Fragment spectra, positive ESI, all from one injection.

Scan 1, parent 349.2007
(67.055 0.104) = C5H7+;(71.050 0.074) = C4H7O+;(81.070 0.093) = C6H9+;(83.086 0.049) = C6H11+;(85.065 0.068) = C5H9O+;(93.070 0.088) = C7H9+;(95.049 0.050) = C6H7O+;(95.086 0.114) = C7H11+;(99.044 0.126) = C5H7O2+;(107.086 0.104) = C8H11+;(109.065 0.079) = C7H9O+;(109.101 0.163) = C8H13+;(119.086 0.058) = C9H11+;(121.101 0.062);(123.081 0.061);(125.096 0.107);(135.080 0.063);(137.096 0.056) = C9H13O+;(155.107 0.117) = C9H15O2+ (loss of C9H15NaO3);(165.091 0.064) = C10H13O2+ (loss of C8H17NaO3);(173.118 0.273) = C9H17O3+ (loss of C9H13NaO2);(174.121 0.058);(183.102 0.051) = C10H15O3+ (loss of C8H15NaO2);(189.112 0.057) = C9H17O4+ (loss of C9H13NaO);(277.216 0.061);(287.200 0.052);(331.190 0.053);(349.200 1.000) = C18H30NaO5+ precursor
Result: Ion formula probably C18H30NaO5+. Confidence 0.67. RT = 3.9 min

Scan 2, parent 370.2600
(81.070 0.179) = C6H9+;(93.070 0.197) = C7H9+;(95.086 0.198) = C7H11+;(99.044 0.206) = C5H7O2+;(107.086 0.224) = C8H11+;(109.101 0.238) = C8H13+;(119.086 0.170) = C9H11+;(121.101 0.206);(123.081 0.143);(123.117 0.338) = C9H15+;(125.096 0.170);(133.101 0.179);(147.117 0.145) = C11H15+;(149.096 0.136) = C10H13O+;(163.112 0.135) = C11H15O+;(165.091 0.144) = C10H13O2+;(183.102 0.154) = C10H15O3+ (loss of C10H21NO2);(201.164 0.275) = C15H21+ (loss of C5H15NO5);(209.117 0.585) = C12H17O3+ (loss of C8H19NO2);(211.149 0.312);(247.169 0.182);(253.196 0.348) = C19H25+ (loss of CH11NO5);(271.205 0.544) = C19H27O+ (loss of CH9NO4);(289.216 0.222) = C19H29O2+ (loss of CH7NO3);(299.200 0.280) = C20H27O2+ (loss of H9NO3);(317.211 1.000) = C20H29O3+ (loss of 2 H2O + NH3);(335.222 0.215) = C20H31O4+ (loss of H2O + NH3);(353.196 0.158)
Result: Ion formula probably C20H36NO5+. Confidence 0.59. RT = 3.9 min

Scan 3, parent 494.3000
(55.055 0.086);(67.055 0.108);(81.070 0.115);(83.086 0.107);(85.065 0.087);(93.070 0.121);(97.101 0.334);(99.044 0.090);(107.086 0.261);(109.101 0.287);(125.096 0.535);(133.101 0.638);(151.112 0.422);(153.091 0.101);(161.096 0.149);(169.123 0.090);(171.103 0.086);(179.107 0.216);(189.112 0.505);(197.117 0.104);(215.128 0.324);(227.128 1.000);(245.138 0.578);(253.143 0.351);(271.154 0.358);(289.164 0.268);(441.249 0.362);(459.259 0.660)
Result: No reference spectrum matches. No formula scored well. Low-mass fragments fit 169.123 C10H17O2+, 151.112 C10H15O+, 109.101 C8H13+, 107.086 C8H11+, 99.044 C5H7O2+, 97.101 C7H13+, 93.070 C7H9+, 85.065 C5H9O+, 83.086 C6H11+, 81.070 C6H9+, 67.055 C5H7+, 55.055 C4H7+. RT = 3.8 min

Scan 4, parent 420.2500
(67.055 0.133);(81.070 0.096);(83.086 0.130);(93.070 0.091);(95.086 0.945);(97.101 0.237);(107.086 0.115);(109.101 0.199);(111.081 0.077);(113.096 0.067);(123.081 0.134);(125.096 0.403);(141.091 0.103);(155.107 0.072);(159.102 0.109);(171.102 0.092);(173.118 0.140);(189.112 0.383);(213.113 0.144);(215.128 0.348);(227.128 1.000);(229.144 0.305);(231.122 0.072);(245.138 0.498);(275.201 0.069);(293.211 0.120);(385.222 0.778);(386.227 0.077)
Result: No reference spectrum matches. No formula scored well. Low-mass fragments fit 173.118 C9H17O3+, 171.102 C9H15O3+, 159.102 C8H15O3+, 155.107 C9H15O2+, 141.091 C8H13O2+, 113.096 C7H13O+, 111.081 C7H11O+, 109.101 C8H13+, 107.086 C8H11+, 97.101 C7H13+, 95.086 C7H11+, 93.070 C7H9+, 83.086 C6H11+, 81.070 C6H9+, 67.055 C5H7+. RT = 3.9 min

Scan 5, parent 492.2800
(59.050 0.145) = C3H7O+;(67.055 0.118) = C5H7+;(81.070 0.124) = C6H9+;(83.086 0.196) = C6H11+;(93.070 0.138) = C7H9+;(95.086 0.161) = C7H11+;(107.086 0.148) = C8H11+;(109.101 0.147) = C8H13+;(111.044 0.155) = C6H7O2+;(111.081 0.171) = C7H11O+;(121.101 0.154);(125.096 0.237);(149.097 0.132) = C10H13O+;(163.112 0.204) = C11H15O+;(167.107 0.333) = C10H15O2+;(175.097 0.157) = C8H15O4+;(181.122 0.241) = C11H17O2+;(189.112 0.133) = C9H17O4+;(191.107 0.237) = C12H15O2+;(213.112 1.000) = C11H17O4+;(227.128 0.729) = C12H19O4+;(231.122 0.255) = C11H19O5+;(245.138 0.165) = C12H21O5+;(269.137 0.138);(283.154 0.331) = C15H23O5+;(335.183 0.315);(439.232 0.295) = C23H35O8+ (loss of 2 H2O + NH3);(457.243 0.412) = C23H37O9+ (loss of H2O + NH3)
Result: Ion formula probably C23H42NO10+. RT = 3.9 min

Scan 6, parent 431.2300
(55.055 0.054) = C4H7+;(67.055 0.060) = C5H7+;(79.054 0.073) = C6H7+;(81.070 0.166) = C6H9+;(83.086 0.066) = C6H11+;(93.070 0.062) = C7H9+;(95.086 0.150) = C7H11+;(97.101 0.204) = C7H13+;(99.044 0.084) = C5H7O2+;(105.070 0.062) = C8H9+;(107.086 0.131) = C8H11+;(109.101 0.069) = C8H13+;(119.086 0.066) = C9H11+;(123.080 0.445);(125.096 0.378);(141.091 0.113) = C8H13O2+;(143.107 0.075) = C8H15O2+;(151.075 0.081) = C9H11O2+;(153.091 0.062) = C9H13O2+;(169.086 0.068) = C9H13O3+;(171.102 0.064) = C9H15O3+;(187.097 0.142) = C9H15O4+;(189.112 0.288) = C9H17O4+;(209.117 0.080) = C12H17O3+;(227.128 1.000) = C12H19O4+;(243.122 0.129) = C12H19O5+ (loss of C9H16O4);(245.138 0.165) = C12H21O5+ (loss of C9H14O4);(413.218 0.273) = C21H33O8+ (loss of H2O)
Result: Ion formula probably C21H35O9+. RT = 3.8 min

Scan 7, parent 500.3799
(57.034 0.066) = C3H5O+;(59.050 1.000) = C3H7O+;(60.053 0.014);(81.070 0.012);(83.086 0.019);(89.060 0.025);(93.070 0.011);(95.049 0.011);(95.086 0.016);(99.044 0.034);(99.081 0.023);(101.096 0.016);(107.085 0.021);(109.065 0.011);(109.101 0.013);(115.075 0.040) = C6H11O2+;(117.091 0.426) = C6H13O2+;(121.101 0.014);(125.096 0.018);(133.086 0.012);(153.091 0.012);(165.091 0.011);(175.133 0.144) = C9H19O3+;(183.102 0.012);(233.175 0.049) = C12H25O4+;(291.217 0.011);(447.347 0.029);(483.357 0.013)
Result: Likely PPG (8), CC(O)COC(C)COC(C)COC(C)COC(C)COC(C)COC(C)COC(C)CO (C24H50O9, [M+NH4]+). Class: Organooxygen compounds. Confidence 0.71. RT = 3.8 min.
Chance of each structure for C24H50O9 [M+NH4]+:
  PPG (8), CC(O)COC(C)COC(C)COC(C)COC(C)COC(C)COC(C)COC(C)CO 0.71
  CC(O)COC(C)COC(C)COC(C)COCC(C)OCC(C)OCC(C)OCC(C)O 0.06
  none of these 0.23

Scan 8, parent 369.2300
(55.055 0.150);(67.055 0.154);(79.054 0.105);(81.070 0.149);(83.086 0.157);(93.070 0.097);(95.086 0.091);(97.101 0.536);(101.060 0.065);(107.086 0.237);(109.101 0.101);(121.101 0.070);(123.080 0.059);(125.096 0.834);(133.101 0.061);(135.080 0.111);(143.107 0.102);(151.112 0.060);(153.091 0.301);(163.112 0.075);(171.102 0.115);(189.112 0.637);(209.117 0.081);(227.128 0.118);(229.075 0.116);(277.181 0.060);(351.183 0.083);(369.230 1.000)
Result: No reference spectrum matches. No formula scored well. Low-mass fragments fit 163.112 C11H15O+, 151.112 C10H15O+, 109.101 C8H13+, 107.086 C8H11+, 101.060 C5H9O2+, 97.101 C7H13+, 95.086 C7H11+, 93.070 C7H9+, 83.086 C6H11+, 81.070 C6H9+, 79.054 C6H7+, 67.055 C5H7+, 55.055 C4H7+. RT = 3.8 min

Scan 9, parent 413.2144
(55.055 0.115) = C4H7+;(67.055 0.096) = C5H7+;(79.054 0.196) = C6H7+;(81.070 0.360) = C6H9+;(83.086 0.164) = C6H11+;(89.060 0.076) = C4H9O2+;(93.070 0.091) = C7H9+;(95.086 0.381) = C7H11+;(97.101 0.435) = C7H13+;(99.044 0.095) = C5H7O2+;(105.070 0.142) = C8H9+;(107.086 0.188) = C8H11+;(109.065 0.066) = C7H9O+;(109.101 0.078) = C8H13+;(123.081 0.975);(125.096 0.568);(135.081 0.083);(141.091 0.229) = C8H13O2+;(143.107 0.083) = C8H15O2+;(151.075 0.083) = C9H11O2+;(153.091 0.099) = C9H13O2+;(169.086 0.078) = C9H13O3+;(171.102 0.084) = C9H15O3+;(187.097 0.178) = C9H15O4+;(189.112 0.404) = C9H17O4+;(209.117 0.073) = C12H17O3+;(227.128 1.000) = C12H19O4+ (loss of C7H15NaO4);(413.214 0.388) = C19H34NaO8+ precursor
Result: Ion formula probably C19H34NaO8+. RT = 3.8 min

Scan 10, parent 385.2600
(67.055 0.243) = C5H7+;(71.086 0.250) = C5H11+;(81.070 0.220) = C6H9+;(83.086 0.159) = C6H11+;(93.070 0.200) = C7H9+;(95.086 1.000) = C7H11+;(97.101 0.287) = C7H13+;(99.044 0.212) = C5H7O2+;(99.081 0.221) = C6H11O+;(107.086 0.241) = C8H11+;(109.101 0.384) = C8H13+;(111.081 0.148) = C7H11O+;(121.101 0.180);(123.081 0.171);(125.096 0.380);(133.101 0.158);(141.091 0.170) = C8H13O2+;(149.096 0.202) = C10H13O+;(151.112 0.141) = C10H15O+;(173.117 0.149) = C9H17O3+;(177.128 0.148) = C12H17O+;(189.112 0.203) = C9H17O4+ (loss of C12H20O2);(227.128 0.173) = C12H19O4+ (loss of C9H18O2);(267.159 0.153) = C15H23O4+ (loss of C6H14O2);(275.201 0.363) = C18H27O2+ (loss of C3H10O4);(293.210 0.298) = C18H29O3+ (loss of C3H8O3);(349.201 0.144);(367.250 0.219) = C21H35O5+ (loss of H2O)
Result: Ion formula probably C21H37O6+. Confidence 0.56. RT = 3.9 min

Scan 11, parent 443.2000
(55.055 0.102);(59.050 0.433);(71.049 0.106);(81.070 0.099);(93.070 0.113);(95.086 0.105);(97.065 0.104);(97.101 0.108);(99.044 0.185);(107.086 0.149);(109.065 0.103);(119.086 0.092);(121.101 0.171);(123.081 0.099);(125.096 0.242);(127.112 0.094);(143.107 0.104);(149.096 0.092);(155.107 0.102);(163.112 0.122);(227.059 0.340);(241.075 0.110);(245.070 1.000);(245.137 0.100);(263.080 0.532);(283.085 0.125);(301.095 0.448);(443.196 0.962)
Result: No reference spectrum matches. No formula scored well. Low-mass fragments fit 163.112 C11H15O+, 155.107 C9H15O2+, 127.112 C8H15O+, 119.086 C9H11+, 109.065 C7H9O+, 107.086 C8H11+, 99.044 C5H7O2+, 97.101 C7H13+, 97.065 C6H9O+, 95.086 C7H11+, 93.070 C7H9+, 81.070 C6H9+, 71.049 C4H7O+, 59.050 C3H7O+, 55.055 C4H7+. RT = 3.8 min

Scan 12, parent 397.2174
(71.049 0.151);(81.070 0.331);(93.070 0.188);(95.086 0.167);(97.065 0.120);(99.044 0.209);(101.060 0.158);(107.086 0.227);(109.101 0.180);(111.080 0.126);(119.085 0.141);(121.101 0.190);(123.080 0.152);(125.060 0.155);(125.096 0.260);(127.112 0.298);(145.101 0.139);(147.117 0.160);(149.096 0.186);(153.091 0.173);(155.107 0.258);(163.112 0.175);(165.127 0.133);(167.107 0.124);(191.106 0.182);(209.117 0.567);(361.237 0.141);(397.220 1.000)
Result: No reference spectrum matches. Formula candidates: C16H33N2O9+ (100% of fragment height). Low-mass fragments fit 163.112 C11H15O+, 155.107 C9H15O2+, 149.096 C10H13O+, 147.117 C11H15+, 145.101 C11H13+, 127.112 C8H15O+, 125.060 C7H9O2+, 119.085 C9H11+, 109.101 C8H13+, 107.086 C8H11+, 101.060 C5H9O2+, 99.044 C5H7O2+, 97.065 C6H9O+, 95.086 C7H11+, 93.070 C7H9+, 81.070 C6H9+, 71.049 C4H7O+. RT = 3.8 min

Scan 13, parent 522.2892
(67.055 0.074) = C5H7+;(81.070 0.088) = C6H9+;(83.086 0.072) = C6H11+;(93.070 0.060) = C7H9+;(95.049 0.055) = C6H7O+;(97.101 0.194) = C7H13+;(107.086 0.137) = C8H11+;(109.101 0.067) = C8H13+;(119.086 0.054) = C9H11+;(125.096 0.360);(133.101 0.109);(135.080 0.072);(151.112 0.066) = C10H15O+;(153.091 0.074) = C9H13O2+;(161.096 0.151) = C11H13O+;(171.102 0.087) = C9H15O3+;(179.107 0.122) = C11H15O2+;(189.091 0.073) = C12H13O2+;(189.112 0.299) = C9H17O4+;(197.117 0.120) = C11H17O3+;(207.101 0.056) = C12H15O3+;(225.112 0.062) = C12H17O4+;(227.128 1.000) = C12H19O4+;(243.122 0.129) = C12H19O5+;(245.138 0.430) = C12H21O5+;(317.159 0.206) = C15H25O7+;(469.241 0.055);(487.254 0.356) = C24H39O10+ (loss of H2O + NH3)
Result: Ion formula probably C24H44NO11+. RT = 3.8 min

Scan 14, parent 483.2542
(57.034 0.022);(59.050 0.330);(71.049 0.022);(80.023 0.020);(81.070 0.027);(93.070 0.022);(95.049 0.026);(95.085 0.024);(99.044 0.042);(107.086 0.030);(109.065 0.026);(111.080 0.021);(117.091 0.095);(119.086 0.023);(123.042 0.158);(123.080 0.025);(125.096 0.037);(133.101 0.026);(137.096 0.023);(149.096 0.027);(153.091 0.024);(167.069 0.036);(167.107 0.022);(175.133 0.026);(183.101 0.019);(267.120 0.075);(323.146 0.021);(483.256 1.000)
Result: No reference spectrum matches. Formula candidates: C23H40NaO9+ (100% of fragment height). Low-mass fragments fit 149.096 C10H13O+, 119.086 C9H11+, 117.091 C6H13O2+, 109.065 C7H9O+, 107.086 C8H11+, 99.044 C5H7O2+, 95.085 C7H11+, 93.070 C7H9+, 81.070 C6H9+, 71.049 C4H7O+, 59.050 C3H7O+, 57.034 C3H5O+. RT = 3.8 min

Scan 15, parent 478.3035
(55.055 0.127) = C4H7+;(59.050 1.000) = C3H7O+;(81.070 0.076) = C6H9+;(83.049 0.146) = C5H7O+;(93.070 0.065) = C7H9+;(95.086 0.066) = C7H11+;(97.101 0.118) = C7H13+;(99.044 0.088) = C5H7O2+;(101.060 0.087) = C5H9O2+;(107.086 0.138) = C8H11+;(109.065 0.058) = C7H9O+;(109.101 0.084) = C8H13+;(119.085 0.063) = C9H11+;(125.096 0.212);(133.101 0.078);(151.112 0.065) = C10H15O+;(163.112 0.118) = C11H15O+;(181.122 0.112) = C11H17O2+;(189.113 0.060) = C9H17O4+;(191.106 0.097) = C12H15O2+;(217.144 0.219) = C11H21O4+;(227.128 0.231) = C12H19O4+;(245.138 0.097) = C12H21O5+;(283.153 0.095);(301.164 0.092) = C15H25O6+ (loss of C8H19NO3);(425.253 0.089) = C23H37O7+ (loss of 2 H2O + NH3);(443.266 0.169) = C23H39O8+ (loss of H2O + NH3);(447.348 0.062)
Result: Likely formula C23H40O9 ([M+NH4]+, ion C23H44NO9+). Confidence 0.85. RT = 3.9 min

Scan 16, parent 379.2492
(71.050 0.481) = C4H7O+;(81.070 0.561) = C6H9+;(93.070 0.668) = C7H9+;(95.086 0.708) = C7H11+;(97.065 0.426) = C6H9O+;(99.044 0.461) = C5H7O2+;(107.086 0.781) = C8H11+;(109.065 0.700) = C7H9O+;(109.101 0.521) = C8H13+;(119.086 0.585) = C9H11+;(121.101 0.578);(123.081 0.497);(125.096 1.000);(127.076 0.460) = C7H11O2+;(127.112 0.900) = C8H15O+;(133.101 0.607);(135.081 0.473);(139.075 0.414) = C8H11O2+;(141.091 0.485) = C8H13O2+;(145.101 0.483) = C11H13+;(149.096 0.477) = C10H13O+;(151.112 0.526) = C10H15O+;(153.091 0.656) = C9H13O2+;(155.107 0.767) = C9H15O2+;(167.107 0.423) = C10H15O2+;(209.117 0.781) = C12H17O3+ (loss of C10H18O2);(361.237 0.599) = C22H33O4+ (loss of H2O);(379.248 0.803) = C22H35O5+ precursor
Result: Likely formula C22H34O5 ([M+H]+, ion C22H35O5+). Confidence 0.82. RT = 3.9 min

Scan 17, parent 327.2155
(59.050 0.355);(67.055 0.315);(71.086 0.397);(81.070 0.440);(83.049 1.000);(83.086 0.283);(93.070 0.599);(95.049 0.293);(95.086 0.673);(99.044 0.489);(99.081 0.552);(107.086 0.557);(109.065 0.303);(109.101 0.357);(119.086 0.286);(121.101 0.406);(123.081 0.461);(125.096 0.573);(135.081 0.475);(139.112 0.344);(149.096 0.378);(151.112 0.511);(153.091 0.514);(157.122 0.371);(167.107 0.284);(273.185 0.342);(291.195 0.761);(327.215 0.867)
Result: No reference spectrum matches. Formula candidates: C18H31O5+ (100% of fragment height). Assuming C18H31O5+: main product ions: 291.195 C18H27O3+, 273.185 C18H25O2+, 167.107 C10H15O2+, 157.122 C9H17O2+, 153.091 C9H13O2+, 151.112 C10H15O+, 149.096 C10H13O+, 139.112 C9H15O+, 119.086 C9H11+, 109.101 C8H13+, 109.065 C7H9O+, 107.086 C8H11+, 99.081 C6H11O+, 99.044 C5H7O2+, 95.086 C7H11+, 95.049 C6H7O+, 93.070 C7H9+, 83.086 C6H11+, 83.049 C5H7O+, 81.070 C6H9+, 71.086 C5H11+, 67.055 C5H7+, 59.050 C3H7O+. Precursor loses 2 H2O to 291.195, 3 H2O to 273.185. RT = 3.8 min

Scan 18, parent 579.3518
(67.055 0.032) = C5H7+;(81.070 0.068) = C6H9+;(83.050 0.032) = C5H7O+;(95.086 0.025) = C7H11+;(97.065 0.032) = C6H9O+;(99.045 0.033) = C5H7O2+;(107.086 0.042) = C8H11+;(109.065 0.039) = C7H9O+;(109.101 0.034) = C8H13+;(123.081 0.026);(125.097 0.117);(127.076 0.033) = C7H11O2+;(143.107 0.029) = C8H15O2+;(145.102 0.028) = C11H13+;(149.097 0.035) = C10H13O+;(151.113 0.036) = C10H15O+;(153.091 0.042) = C9H13O2+;(191.106 0.025);(193.121 0.029);(227.129 0.100) = C12H19O4+;(245.139 0.025) = C12H21O5+;(363.216 0.078) = C21H31O5+;(379.210 0.037);(437.254 0.040) = C24H37O7+ (loss of C8H14O2);(463.267 0.130);(521.312 0.109) = C29H45O8+ (loss of C3H6O);(561.345 0.029) = C32H49O8+ (loss of H2O);(579.353 1.000) = C32H51O9+ precursor
Result: Ion formula probably C32H51O9+. This scan alone may not settle the call. Confidence 0.80. RT = 3.9 min

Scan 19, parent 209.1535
(71.049 0.453) = C4H7O+ (loss of C9H14O);(81.034 0.160) = C5H5O+ (loss of C8H16O);(81.070 0.177) = C6H9+ (loss of C7H12O2);(84.960 0.864);(93.070 0.270) = C7H9+ (loss of C6H12O2);(95.086 0.184) = C7H11+ (loss of C6H10O2);(99.044 0.655) = C5H7O2+ (loss of C8H14);(102.970 0.195);(105.070 0.145) = C8H9+ (loss of C5H12O2);(107.086 0.291) = C8H11+ (loss of C5H10O2);(109.065 0.186) = C7H9O+ (loss of C6H12O);(109.101 0.197) = C8H13+ (loss of C5H8O2);(119.086 0.152) = C9H11+ (loss of C4H10O2);(121.101 0.206);(123.080 1.000);(131.086 0.290) = C10H11+ (loss of C3H10O2);(133.101 0.460);(135.080 0.247);(143.997 0.311);(145.101 0.212) = C11H13+ (loss of C2H8O2);(149.096 0.188) = C10H13O+ (loss of C3H8O);(149.133 0.189) = C11H17+ (loss of C2H4O2);(151.112 0.614) = C10H15O+ (loss of C3H6O);(153.091 0.210) = C9H13O2+ (loss of C4H8);(173.133 0.202) = C13H17+ (loss of 2 H2O);(191.107 0.185);(191.143 0.194) = C13H19O+ (loss of H2O);(209.154 0.282) = C13H21O2+ precursor
Result: Likely formula C13H20O2 ([M+H]+, ion C13H21O2+). Confidence 0.76. RT = 3.8 min.
Chance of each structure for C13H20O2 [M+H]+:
  CC(=O)C=CC12OC1(C)CCCC2(C)C 0.11
  3,5,5-trimethyl-4-(3-oxobutyl)cyclohex-2-en-1-one, CC(=O)CCC1C(C)=CC(=O)CC1(C)C 0.09
  none of these 0.80

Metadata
Species: Homo sapiens
Instrument: Q Exactive
Sample metadata: material: arm skin; method: C18 positive ESI, Q Exactive; extract: ethanol-water (9:1); clinical group: healthy
Study: Amerindians UrbanizationGradient
Tags: feces, urine, skin, urban
MassIVE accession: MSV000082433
